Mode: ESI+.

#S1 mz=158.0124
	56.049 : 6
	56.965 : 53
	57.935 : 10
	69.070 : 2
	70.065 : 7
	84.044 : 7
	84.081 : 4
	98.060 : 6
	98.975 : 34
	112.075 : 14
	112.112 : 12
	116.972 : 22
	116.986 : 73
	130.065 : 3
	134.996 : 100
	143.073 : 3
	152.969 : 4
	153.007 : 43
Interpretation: Reads as calcium adduct ion (CaC4H8NO3+). Eluted at 0.4 min.

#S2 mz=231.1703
	55.054 : 11 (C4H7+)
	69.070 : 13 (C5H9+)
	72.081 : 47 (C4H10N+)
	86.096 : 100 (C5H12N+)
	143.852 : 5
	181.098 : 5
Interpretation: Tentatively H-Ile-Val-OH, CCC(C)C(N)C(=O)NC(C(=O)O)C(C)C or a related isomer (C11H22N2O3, [M+H]+). Eluted at 0.4 min.
Structure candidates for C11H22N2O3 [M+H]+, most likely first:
- H-Ile-Val-OH, CCC(C)C(N)C(=O)NC(C(=O)O)C(C)C 26%
- Leucylvaline, CC(C)CC(N)C(=O)NC(C(=O)O)C(C)C 6%
- not listed 68%

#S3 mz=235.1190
	70.065 : 17 (C4H8N+)
	93.045 : 8 (C5H5N2+)
	110.071 : 50 (C5H8N3+)
	120.060 : 5
	166.061 : 6 (C7H8N3O2+ (loss of C4H7N))
	175.171 : 6
	178.874 : 5
	215.971 : 5
	230.047 : 6
	230.894 : 8
	235.119 : 100 (C11H15N4O2+ (precursor))
Interpretation: [M+H]+ of C11H14N4O2; best candidate, uncertain: Cyclo(his-pro), O=C1C(Cc2cnc[nH]2)N=C(O)C2CCCN12. Eluted at 0.4 min.
Structure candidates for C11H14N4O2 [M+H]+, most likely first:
- Cyclo(his-pro), O=C1C(Cc2cnc[nH]2)N=C(O)C2CCCN12 66%
- not listed 34%

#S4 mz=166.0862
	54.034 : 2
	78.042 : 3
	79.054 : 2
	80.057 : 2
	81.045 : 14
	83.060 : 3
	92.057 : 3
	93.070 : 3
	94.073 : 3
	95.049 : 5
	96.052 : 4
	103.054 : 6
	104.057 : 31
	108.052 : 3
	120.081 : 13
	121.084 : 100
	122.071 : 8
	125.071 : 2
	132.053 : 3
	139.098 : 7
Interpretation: Ion formula C9H12NO2+; adduct and structure open. Much of the strong signal is not assigned to this ion. Eluted at 0.4 min.

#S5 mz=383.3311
	66.083 : 2
	71.085 : 5 (C5H11+)
	79.054 : 3 (C6H7+)
	81.070 : 15 (C6H9+)
	85.101 : 3 (C6H13+)
	95.085 : 7 (C7H11+)
	107.085 : 4 (C8H11+)
	118.044 : 2
	125.167 : 3
	135.117 : 4 (C10H15+)
	144.927 : 3
	163.161 : 3
	232.247 : 3
	376.701 : 3
	383.331 : 100 (C27H43O+ (precursor))
Interpretation: Tentative composition C27H43O+. Eluted at 0.4 min.
Structure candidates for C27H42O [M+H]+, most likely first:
- 3,5-cholestadien-7-one, CC(C)CCCC(C)C1CCC2C3C(=O)C=C4C=CCCC4(C)C3CCC12C 24%
- CC(C)CCCC(C)C1CCC2C3CC=C4C=C(O)C=CC4(C)C3CCC12C 8%
- CC(C)CCCC(C)C1CCC2C3C(C=O)=C4C=CCCC4(C)C3CCC12C 6%
- CC(C)CCCC(C)C1CCC2C3CCC4=CC=CC(=O)C4(C)C3CCC12C 5%
- CC(C)CCCC(C)C1CCC2C3CC=C4C(=O)C=CCC4(C)C3CCC12C 5%
- not listed 52%

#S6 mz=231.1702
	55.054 : 9 (C4H7+)
	69.070 : 11 (C5H9+)
	72.081 : 42 (C4H10N+)
	86.096 : 100 (C5H12N+)
	128.873 : 5
	142.844 : 4
	153.157 : 4
	181.821 : 4
	229.059 : 4
Interpretation: Tentatively H-Ile-Val-OH, CCC(C)C(N)C(=O)NC(C(=O)O)C(C)C or a related isomer (C11H22N2O3, [M+H]+). Class: Carboxylic acids and derivatives. Eluted at 0.4 min.
Structure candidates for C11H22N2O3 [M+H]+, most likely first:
- H-Ile-Val-OH, CCC(C)C(N)C(=O)NC(C(=O)O)C(C)C 25%
- Leucylvaline, CC(C)CC(N)C(=O)NC(C(=O)O)C(C)C 6%
- not listed 69%

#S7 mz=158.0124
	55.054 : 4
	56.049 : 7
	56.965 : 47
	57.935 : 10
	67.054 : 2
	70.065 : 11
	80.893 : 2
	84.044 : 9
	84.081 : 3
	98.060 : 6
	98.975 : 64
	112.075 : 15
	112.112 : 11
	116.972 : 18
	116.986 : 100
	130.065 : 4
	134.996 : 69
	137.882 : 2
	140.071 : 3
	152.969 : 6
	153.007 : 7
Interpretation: Reads as calcium adduct ion (CaC4H8NO3+). Eluted at 0.4 min.

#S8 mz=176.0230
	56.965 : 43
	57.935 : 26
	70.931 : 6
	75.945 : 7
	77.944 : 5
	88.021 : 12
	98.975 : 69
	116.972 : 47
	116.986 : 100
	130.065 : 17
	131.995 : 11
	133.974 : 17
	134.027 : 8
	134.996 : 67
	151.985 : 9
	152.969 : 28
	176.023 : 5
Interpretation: Likely inorganic or metal-containing ion. Eluted at 0.4 min.

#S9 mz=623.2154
	84.044 : 82 (C4H6NO+)
	102.055 : 70 (C4H8NO2+)
	103.058 : 16
	127.050 : 21 (C5H7N2O2+)
	130.050 : 25 (C5H8NO3+)
	145.061 : 16 (C5H9N2O3+)
	148.060 : 50 (C5H10NO4+)
	181.061 : 14 (C8H9N2O3+)
	199.071 : 20 (C8H11N2O4+)
	203.067 : 14
	235.092 : 18 (C8H15N2O6+)
	256.093 : 18 (C10H14N3O5+)
	268.092 : 15 (C11H14N3O5+)
	315.102 : 18
	332.108 : 34 (C12H18N3O8+)
	333.111 : 25
	350.119 : 58 (C12H20N3O9+)
	351.123 : 48
	390.134 : 15
	441.145 : 17 (C14H25N4O12+)
	458.150 : 15
	459.154 : 52
	462.154 : 16
	476.163 : 24 (C17H26N5O11+)
	477.165 : 97
	480.165 : 57
	588.194 : 23
	606.207 : 100
Interpretation: C22H35N6O15+; most likely C22H34N6O15 as [M+H]+. No structure assigned. A better scan would help confirm this. Eluted at 0.5 min.
Structure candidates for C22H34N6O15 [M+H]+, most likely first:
- NCC(=O)NC(CO)C(=O)NC(CCC(=O)O)C(=O)NC(CC(=O)O)C(=O)NC(CO)C(=O)NC(CCC(=O)O)C(=O)O (in silico) 18%
- not listed 82%

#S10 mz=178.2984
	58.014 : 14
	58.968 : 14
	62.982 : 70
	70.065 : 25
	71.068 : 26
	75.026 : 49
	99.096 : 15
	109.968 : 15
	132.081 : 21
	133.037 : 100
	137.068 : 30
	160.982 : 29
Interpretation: No confident match or formula. Eluted at 0.7 min.

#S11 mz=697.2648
	86.946 : 5
	128.032 : 9 (C3H7NNaO3+)
	145.040 : 5 (C8H5N2O+)
	219.110 : 10 (C10H16N2NaO2+)
	237.121 : 10 (C10H18N2NaO3+)
	238.124 : 8
	267.060 : 8 (C10H8N6NaO2+)
	306.143 : 6 (C13H21N3NaO4+)
	324.154 : 28
	325.157 : 22 (C22H19N3+•)
	343.066 : 9
	354.128 : 9
	355.130 : 9
	453.196 : 56
	454.199 : 100
	464.184 : 6
	550.212 : 6
	551.215 : 15
	552.198 : 10
	558.478 : 5
	568.224 : 13
	569.226 : 83 (C19H38N4NaO14+)
	652.271 : 7
	680.257 : 54
	681.241 : 8
Interpretation: C27H42N6NaO14+; most likely C27H42N6O14 as [M+Na]+. No structure assigned. A better scan would help confirm this. Eluted at 0.8 min.

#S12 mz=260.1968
	56.049 : 2
	69.070 : 11 (C5H9+)
	72.081 : 4 (C4H10N+)
	84.044 : 23 (C4H6NO+)
	84.081 : 73 (C5H10N+)
	86.096 : 100 (C5H12N+)
	101.071 : 4
	101.107 : 3
	129.102 : 47 (C6H13N2O+)
	130.050 : 43 (C5H8NO3+)
	130.086 : 53 (C6H12NO2+)
	147.076 : 64 (C5H11N2O3+)
	147.113 : 72 (C6H15N2O2+)
	242.186 : 4
	243.134 : 2
	243.170 : 3
	260.197 : 27 (C12H26N3O3+ (precursor))
Interpretation: Likely H-Lys-Leu-OH, CC(C)CC(NC(=O)C(N)CCCCN)C(=O)O or a close isomer (C12H25N3O3, [M+H]+). Eluted at 0.8 min.
Structure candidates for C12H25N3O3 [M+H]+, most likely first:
- Lysyl-Isoleucine, CCC(C)C(NC(=O)C(N)CCCCN)C(=O)O 9%
- isoleucyl-lysine, CCC(C)C(N)C(=O)NC(CCCCN)C(=O)O 5%
- H-Lys-Leu-OH, CC(C)CC(NC(=O)C(N)CCCCN)C(=O)O 5%
- 6-amino-2-(2-aminohexanoylamino)hexanoic acid, CCCCC(N)C(=O)NC(CCCCN)C(=O)O 3%
- not listed 78%

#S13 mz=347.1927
	60.044 : 3
	74.060 : 2
	83.060 : 6 (C4H7N2+)
	84.044 : 13 (C4H6NO+)
	84.081 : 22 (C5H10N+)
	86.096 : 100 (C5H12N+)
	101.071 : 4
	106.050 : 10 (C3H8NO3+)
	129.102 : 23 (C6H13N2O+)
	130.050 : 3
	131.118 : 39 (C6H15N2O+)
	147.076 : 4 (C5H11N2O3+)
	198.087 : 3
	199.071 : 6 (C8H11N2O4+)
	208.097 : 10 (C11H14NO3+)
	214.155 : 4
	216.098 : 22 (C8H14N3O4+)
	217.082 : 13 (C8H13N2O5+)
	225.123 : 18 (C11H17N2O3+)
	230.150 : 2
	234.108 : 11 (C8H16N3O5+)
	242.150 : 47 (C11H20N3O3+)
	312.155 : 4
	329.182 : 6 (C14H25N4O5+ (loss of H2O))
	329.218 : 2
	330.166 : 3
	347.192 : 5 (C14H27N4O6+ (precursor))
Interpretation: Tentatively Ile-Gln-Ser, CCC(C)C(N)C(=O)NC(CCC(N)=O)C(=O)NC(CO)C(=O)O or a related isomer (C14H26N4O6, [M+H]+). Eluted at 0.9 min.
Structure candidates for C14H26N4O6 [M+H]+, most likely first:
- Ile-Gln-Ser, CCC(C)C(N)C(=O)NC(CCC(N)=O)C(=O)NC(CO)C(=O)O 20%
- Leu-Gln-Ser, CC(C)CC(N)C(=O)NC(CCC(N)=O)C(=O)NC(CO)C(=O)O 12%
- not listed 68%

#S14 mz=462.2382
	70.065 : 59 (C4H8N+)
	71.068 : 12
	82.065 : 5 (C5H8N+)
	84.081 : 29 (C5H10N+)
	85.084 : 8
	99.055 : 5 (C4H7N2O+)
	127.087 : 36 (C6H11N2O+)
	128.090 : 14
	129.102 : 27 (C6H13N2O+)
	130.086 : 16 (C6H12NO2+)
	130.106 : 10
	131.090 : 5
	147.113 : 24 (C6H15N2O2+)
	148.043 : 4 (C5H10NO2S+)
	148.116 : 10
	191.085 : 29
	192.088 : 12
	219.080 : 8
	220.083 : 4
	226.155 : 18 (C11H20N3O2+)
	227.159 : 16
	244.166 : 92 (C11H22N3O3+)
	245.169 : 100
	316.206 : 6
	326.190 : 6 (C16H28N3O2S+)
	372.220 : 7
	398.240 : 8 (C18H32N5O5+ (loss of CH4OS))
	399.243 : 80
Interpretation: C19H36N5O6S+; most likely C19H35N5O6S as [M+H]+. No structure assigned. Eluted at 1.0 min.

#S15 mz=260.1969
	56.049 : 4 (C3H6N+)
	70.065 : 3
	84.044 : 10 (C4H6NO+)
	84.081 : 100 (C5H10N+)
	86.096 : 25 (C5H12N+)
	101.107 : 3
	115.086 : 4
	129.102 : 16 (C6H13N2O+)
	130.050 : 22 (C5H8NO3+)
	130.086 : 5 (C6H12NO2+)
	147.076 : 29 (C5H11N2O3+)
	147.113 : 13 (C6H15N2O2+)
	243.170 : 11 (C12H23N2O3+ (loss of NH3))
	260.197 : 16 (C12H26N3O3+ (precursor))
Interpretation: Likely H-Lys-Leu-OH, CC(C)CC(NC(=O)C(N)CCCCN)C(=O)O or a close isomer (C12H25N3O3, [M+H]+). Eluted at 1.1 min.
Structure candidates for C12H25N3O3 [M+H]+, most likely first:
- Lysyl-Isoleucine, CCC(C)C(NC(=O)C(N)CCCCN)C(=O)O 9%
- isoleucyl-lysine, CCC(C)C(N)C(=O)NC(CCCCN)C(=O)O 5%
- H-Lys-Leu-OH, CC(C)CC(NC(=O)C(N)CCCCN)C(=O)O 5%
- 6-amino-2-(2-aminohexanoylamino)hexanoic acid, CCCCC(N)C(=O)NC(CCCCN)C(=O)O 3%
- not listed 78%

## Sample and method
Instrument: Orbitrap Fusion Lumos
Preparation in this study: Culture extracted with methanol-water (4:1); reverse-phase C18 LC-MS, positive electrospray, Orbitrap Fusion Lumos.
Sample metadata: material: culture; method: C18 reverse phase, positive ESI, Orbitrap Fusion Lumos; run type: medium control; extract: methanol-water (4:1); treatment: cholic acid and deoxycholic acid without GR-7
Data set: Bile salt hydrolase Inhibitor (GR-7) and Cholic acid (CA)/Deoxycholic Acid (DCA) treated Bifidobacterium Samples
Keywords: Bifidobacterium, Bile Acids, GR-7
MassIVE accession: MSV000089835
